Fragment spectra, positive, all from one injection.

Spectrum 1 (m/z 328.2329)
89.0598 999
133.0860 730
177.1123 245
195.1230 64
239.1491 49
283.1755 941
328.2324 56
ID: [M+NH4]+ of C14H30O7; best candidate, uncertain: CCOCCOCCOCCOCCOCCOCCO. RT = 1.4 min.
Possible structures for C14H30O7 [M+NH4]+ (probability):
  0.63 CCOCCOCCOCCOCCOCCOCCO
  0.37 something else

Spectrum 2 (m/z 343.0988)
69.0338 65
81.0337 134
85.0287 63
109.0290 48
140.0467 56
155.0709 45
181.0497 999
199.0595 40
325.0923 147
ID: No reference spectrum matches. No confident formula. Low-mass fragments fit 85.0287 C4H5O2+, 81.0337 C5H5O+, 69.0338 C4H5O+. RT = 1.5 min

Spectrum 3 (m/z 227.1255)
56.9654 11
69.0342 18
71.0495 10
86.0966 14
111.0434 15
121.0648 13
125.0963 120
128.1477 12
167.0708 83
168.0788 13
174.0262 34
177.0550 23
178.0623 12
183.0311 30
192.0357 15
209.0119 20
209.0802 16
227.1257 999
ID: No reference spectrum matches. No confident formula. Low-mass fragments fit 167.0708 C9H11O3+, 86.0966 C5H12N+, 71.0495 C4H7O+. RT = 1.5 min

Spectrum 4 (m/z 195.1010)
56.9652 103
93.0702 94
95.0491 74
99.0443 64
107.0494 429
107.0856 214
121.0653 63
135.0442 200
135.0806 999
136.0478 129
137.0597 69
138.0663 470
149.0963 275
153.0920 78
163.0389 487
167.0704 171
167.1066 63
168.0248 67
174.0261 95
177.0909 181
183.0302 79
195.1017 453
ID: Ion C11H15O3+, likely [M+H]+ of C11H14O3; structure open. RT = 1.6 min

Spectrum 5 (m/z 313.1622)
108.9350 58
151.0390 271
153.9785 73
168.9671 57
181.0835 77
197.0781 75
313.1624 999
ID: Ion formula probably C14H26NaO6+. RT = 1.6 min.
Possible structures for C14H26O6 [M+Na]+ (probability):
  0.12 dipentyl 2,3-dihydroxybutanedioate, CCCCCOC(=O)C(O)C(O)C(=O)OCCCCC
  0.04 6-O-(1,1-dihydroxyhexyl) 1-O-ethyl hexanedioate, CCCCCC(O)(O)OC(=O)CCCCC(=O)OCC
  0.03 ethyl 6-(1-butoxyethylperoxy)-6-oxohexanoate, CCCCOC(C)OOC(=O)CCCCC(=O)OCC
  0.81 something else

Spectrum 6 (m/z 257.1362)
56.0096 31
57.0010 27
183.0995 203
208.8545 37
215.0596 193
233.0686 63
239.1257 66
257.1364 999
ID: The ion is C11H22NaO5+. A better scan would help confirm this. RT = 1.6 min

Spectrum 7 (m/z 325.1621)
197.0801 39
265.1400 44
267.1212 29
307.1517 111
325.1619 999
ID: Ion formula probably C15H26NaO6+. RT = 1.7 min.
Possible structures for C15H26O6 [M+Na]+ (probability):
  0.13 CC(=O)CC1OCC(CC2OC2C(C)C(C)O)C(O)C1O
  0.87 something else

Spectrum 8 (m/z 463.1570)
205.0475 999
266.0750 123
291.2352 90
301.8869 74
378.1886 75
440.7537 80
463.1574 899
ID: Ion formula probably C21H28NaO10+. A better scan would help confirm this. RT = 1.8 min

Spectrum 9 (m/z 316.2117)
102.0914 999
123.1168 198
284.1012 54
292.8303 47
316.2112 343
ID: Ion formula probably C16H30NO5+. RT = 1.8 min

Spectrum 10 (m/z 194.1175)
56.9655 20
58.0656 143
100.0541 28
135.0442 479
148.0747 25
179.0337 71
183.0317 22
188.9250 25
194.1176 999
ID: Ion C11H16NO2+, likely [M]+ of C11H16NO2; structure open. RT = 1.8 min.
Possible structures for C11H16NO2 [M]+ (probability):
  0.50 (4-carboxyphenyl)methyl-trimethylazanium, C[N+](C)(C)Cc1ccc(C(=O)O)cc1
  0.06 (3-carboxyphenyl)methyl-trimethylazanium, C[N+](C)(C)Cc1cccc(C(=O)O)c1
  0.44 something else

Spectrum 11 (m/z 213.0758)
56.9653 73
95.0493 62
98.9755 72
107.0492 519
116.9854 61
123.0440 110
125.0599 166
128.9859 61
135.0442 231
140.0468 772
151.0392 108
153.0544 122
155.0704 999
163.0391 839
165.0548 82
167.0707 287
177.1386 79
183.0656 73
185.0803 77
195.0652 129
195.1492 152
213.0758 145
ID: Likely Danielone, COc1cc(C(=O)CO)cc(OC)c1O (C10H12O5, [M+H]+). RT = 1.8 min.
Possible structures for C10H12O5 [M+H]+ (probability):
  0.73 Danielone, COc1cc(C(=O)CO)cc(OC)c1O
  0.27 something else

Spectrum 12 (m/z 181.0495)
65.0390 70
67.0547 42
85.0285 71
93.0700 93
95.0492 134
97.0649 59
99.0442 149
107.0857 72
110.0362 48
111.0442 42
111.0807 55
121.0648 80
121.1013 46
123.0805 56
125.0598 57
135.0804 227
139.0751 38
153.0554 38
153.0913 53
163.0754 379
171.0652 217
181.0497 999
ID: The ion is C9H9O4+. RT = 1.9 min

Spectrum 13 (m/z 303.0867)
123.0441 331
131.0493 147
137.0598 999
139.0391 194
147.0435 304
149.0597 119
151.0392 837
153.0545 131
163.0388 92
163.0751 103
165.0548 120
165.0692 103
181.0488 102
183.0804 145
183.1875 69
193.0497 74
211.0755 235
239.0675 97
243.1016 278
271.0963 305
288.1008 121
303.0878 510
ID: Likely Hematoxylin, Oc1cc2c(cc1O)C1c3ccc(O)c(O)c3OCC1(O)C2 (C16H14O6, [M+H]+). RT = 1.9 min.
Possible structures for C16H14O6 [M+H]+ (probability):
  0.78 Hematoxylin, Oc1cc2c(cc1O)C1c3ccc(O)c(O)c3OCC1(O)C2
  0.08 Peltogynan-4-alpha-ol, Oc1ccc2c(c1)OC1c3cc(O)c(O)cc3COC1C2O
  0.14 something else

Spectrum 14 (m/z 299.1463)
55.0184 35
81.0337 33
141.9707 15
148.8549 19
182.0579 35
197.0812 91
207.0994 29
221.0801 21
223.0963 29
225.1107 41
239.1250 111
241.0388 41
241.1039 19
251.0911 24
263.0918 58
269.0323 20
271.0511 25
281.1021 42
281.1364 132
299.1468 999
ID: Ion formula probably C13H24NaO6+. RT = 1.9 min

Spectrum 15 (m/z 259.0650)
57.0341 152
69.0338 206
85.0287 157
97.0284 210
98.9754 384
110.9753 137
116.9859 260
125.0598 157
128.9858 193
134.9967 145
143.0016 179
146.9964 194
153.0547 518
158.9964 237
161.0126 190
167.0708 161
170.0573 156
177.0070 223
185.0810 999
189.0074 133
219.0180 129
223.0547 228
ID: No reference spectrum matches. No confident formula. Low-mass fragments fit 167.0708 C9H11O3+, 153.0547 C8H9O3+, 125.0598 C7H9O2+, 97.0284 C5H5O2+, 85.0287 C4H5O2+, 69.0338 C4H5O+, 57.0341 C3H5O+. RT = 1.9 min

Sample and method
Source: Homo sapiens
Acquired on: Q Exactive
Sample metadata: material: skin swab; extract: ethanol-water (1:1); method: C18 reverse phase, positive ESI, Q Exactive; clinical group: Staphylococcus aureus device infection; time: day 19; treatment: bacteriophage therapy with antibiotics
Title: Bacteriophage
